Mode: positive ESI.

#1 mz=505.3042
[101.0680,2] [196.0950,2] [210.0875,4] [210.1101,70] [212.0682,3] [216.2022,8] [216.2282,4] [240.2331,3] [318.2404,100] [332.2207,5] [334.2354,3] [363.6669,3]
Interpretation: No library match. Candidate ion formulas, none certain: C29H42N2NaO4+, score 0.19. The spectrum may be mixed. tR 1.3 min.

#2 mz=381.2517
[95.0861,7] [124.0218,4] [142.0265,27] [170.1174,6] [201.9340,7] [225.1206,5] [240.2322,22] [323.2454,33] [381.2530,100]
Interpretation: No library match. No confident formula. Precursor loses C2H8NO4P to 240.2322. Fragments with one fitting formula: 95.0861 C7H11+. The spectrum may be mixed. tR 1.2 min.

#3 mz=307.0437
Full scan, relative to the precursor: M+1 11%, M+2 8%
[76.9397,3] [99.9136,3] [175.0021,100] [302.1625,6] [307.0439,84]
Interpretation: [M+K]+ of C10H12N4O5; a weak lead is Inosine, O=c1nc[nH]c2c1ncn2C1OC(CO)C(O)C1O or something close to it. Estimated probability 0.52. tR 1.1 min.
Structure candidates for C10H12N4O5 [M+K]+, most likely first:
- Inosine, O=c1nc[nH]c2c1ncn2C1OC(CO)C(O)C1O, p=0.41
- not listed, p=0.59

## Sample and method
Organism or sample type: Mus musculus
Acquired on: Thermo Q Exactive HF-X Orbitrap
Material: liver
Extract: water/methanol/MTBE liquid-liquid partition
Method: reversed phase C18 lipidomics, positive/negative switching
Genotype: p53 K316P mutant
Strain: C57BL/6J
Run details: experimental factor(s): p53 K316P m/m
Data set: p53 K316P mutation results in increased liver triglyceride levels and increased rates of de novo lipogenesis.
